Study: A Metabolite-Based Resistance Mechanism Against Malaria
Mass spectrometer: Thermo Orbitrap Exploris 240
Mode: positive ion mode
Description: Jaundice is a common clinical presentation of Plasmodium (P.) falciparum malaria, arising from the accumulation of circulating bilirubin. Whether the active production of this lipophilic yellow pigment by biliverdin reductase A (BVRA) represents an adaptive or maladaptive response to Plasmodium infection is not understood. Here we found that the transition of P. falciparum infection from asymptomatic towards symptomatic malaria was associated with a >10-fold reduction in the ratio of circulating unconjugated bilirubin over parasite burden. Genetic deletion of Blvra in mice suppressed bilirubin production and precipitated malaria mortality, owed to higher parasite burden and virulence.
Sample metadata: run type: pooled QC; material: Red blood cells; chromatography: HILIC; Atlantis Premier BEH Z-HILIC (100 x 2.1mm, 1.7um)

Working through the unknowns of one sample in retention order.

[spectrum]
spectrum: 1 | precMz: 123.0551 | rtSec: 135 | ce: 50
- 123.055;100 (precursor)
- 96.044;4 (C5H6NO+ (loss of HCN))
- 80.050;20 (C5H6N+ (loss of HNCO))
- 76.094;7
ID: [M+H]+ of C6H6N2O; best candidate, uncertain: Nicotinamide, NC(=O)c1cccnc1.
Chance of each structure for C6H6N2O [M+H]+: Nicotinamide, NC(=O)c1cccnc1 0.53 | Isonicotinamide, NC(=O)c1ccncc1 0.11 | none of these 0.36

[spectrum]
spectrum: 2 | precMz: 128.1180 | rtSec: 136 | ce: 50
- 94.994;100
- 82.065;85 (C5H8N+ (loss of CH6N2))
- 70.065;76 (C4H8N+ (loss of C2H6N2))
- 66.045;80
ID: Likely formula C6H13N3 ([M+H]+, ion C6H14N3+).
Chance of each structure for C6H13N3 [M+H]+: 2,7,9-triazabicyclo[3.3.1]nonane, C1CC2CNCC(N1)N2 0.15 | 2,5,8-triazaspiro[3.5]nonane, C1CNC2(CN1)CNC2 0.04 | none of these 0.81

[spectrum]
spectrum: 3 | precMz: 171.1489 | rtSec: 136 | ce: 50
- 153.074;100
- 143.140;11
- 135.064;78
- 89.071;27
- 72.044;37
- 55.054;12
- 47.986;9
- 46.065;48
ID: The ion is C9H19N2O+. Much of the strong signal is not assigned to this ion. The spectrum may be mixed.

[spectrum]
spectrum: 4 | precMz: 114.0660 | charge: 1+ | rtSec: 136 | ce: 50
- 114.066;100 (precursor)
- 86.071;8 (C3H8N3+ (loss of CO))
- 44.049;78 (C2H6N+ (loss of C2H2N2O))
ID: [M+H]+ of C4H7N3O, probably Creatinine, CN1CC(=O)NC1=N.
Chance of each structure for C4H7N3O [M+H]+: Creatinine, CN1CC(=O)NC1=N 0.85 | none of these 0.15

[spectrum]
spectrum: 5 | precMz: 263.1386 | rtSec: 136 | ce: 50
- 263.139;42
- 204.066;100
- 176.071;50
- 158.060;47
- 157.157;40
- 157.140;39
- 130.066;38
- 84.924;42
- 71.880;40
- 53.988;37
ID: Ion formula probably C14H19N2O3+.

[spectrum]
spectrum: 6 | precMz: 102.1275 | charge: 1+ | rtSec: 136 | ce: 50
- 102.128;100 (precursor)
- 74.096;15 (C4H12N+ (loss of C2H4))
- 62.909;9
- 58.065;11 (C3H8N+ (loss of C3H8))
ID: Likely formula C6H15N ([M+H]+, ion C6H16N+). Likely class: Organonitrogen compounds.
Chance of each structure for C6H15N [M+H]+: Triethylamine, CCN(CC)CC 0.41 | hexylamine, CCCCCCN 0.25 | 1,3-Dimethylbutylamine, CC(C)CC(C)N 0.04 | none of these 0.30

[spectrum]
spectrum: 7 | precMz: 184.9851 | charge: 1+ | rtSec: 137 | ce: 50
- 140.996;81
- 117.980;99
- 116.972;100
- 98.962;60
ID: Reads as inorganic or metal-containing ion.

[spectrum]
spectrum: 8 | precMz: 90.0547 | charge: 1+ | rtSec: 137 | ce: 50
- 90.055;18 (precursor)
- 72.081;38
- 44.049;100 (C2H6N+ (loss of CH2O2))
ID: [M+H]+ of C3H7NO2; best candidate, uncertain: Alanine, CC(N)C(=O)O. Likely class: Carboxylic acids and derivatives.
Chance of each structure for C3H7NO2 [M+H]+: Alanine, CC(N)C(=O)O 0.51 | Sarcosine, CNCC(=O)O 0.13 | none of these 0.36

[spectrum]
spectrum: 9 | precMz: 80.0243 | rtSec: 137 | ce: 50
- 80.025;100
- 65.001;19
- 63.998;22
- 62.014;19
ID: The ion is C2H7OS+. What was isolated is the M+1 isotope of that ion.

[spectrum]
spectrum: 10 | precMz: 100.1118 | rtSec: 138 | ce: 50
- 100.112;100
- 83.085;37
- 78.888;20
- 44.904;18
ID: The ion is C6H14N+.

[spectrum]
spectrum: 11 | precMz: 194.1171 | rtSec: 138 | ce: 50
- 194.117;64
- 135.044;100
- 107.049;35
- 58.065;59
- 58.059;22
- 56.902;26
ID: Neutral losses: C3H9N to 135.044. By mass alone: 107.049 C7H7O+, 58.065 C3H8N+.

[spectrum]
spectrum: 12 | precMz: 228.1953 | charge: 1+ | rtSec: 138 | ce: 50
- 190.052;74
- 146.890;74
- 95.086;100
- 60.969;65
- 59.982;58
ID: The ion is C13H26NO2+.

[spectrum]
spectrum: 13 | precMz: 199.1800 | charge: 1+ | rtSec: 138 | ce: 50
- 134.109;27 (C10H14+•)
- 100.075;31 (C5H10NO+ (loss of C6H13N))
- 95.043;24
- 74.097;100 (C4H12N+)
ID: Ion formula probably C11H23N2O+.
Chance of each structure for C11H22N2O [M+H]+: 3-cyclohexyl-1,1-diethylurea, CCN(CC)C(=O)NC1CCCCC1 0.36 | none of these 0.64

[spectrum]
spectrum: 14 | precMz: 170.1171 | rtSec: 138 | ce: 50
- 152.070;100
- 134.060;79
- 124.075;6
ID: The ion is C9H16NO2+. This scan alone may not settle the call. Much of the strong signal is not assigned to this ion. The spectrum may be mixed.

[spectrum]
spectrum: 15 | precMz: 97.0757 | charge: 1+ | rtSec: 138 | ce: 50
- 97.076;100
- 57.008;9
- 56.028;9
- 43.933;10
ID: The ion is C5H9N2+. This scan alone may not settle the call.
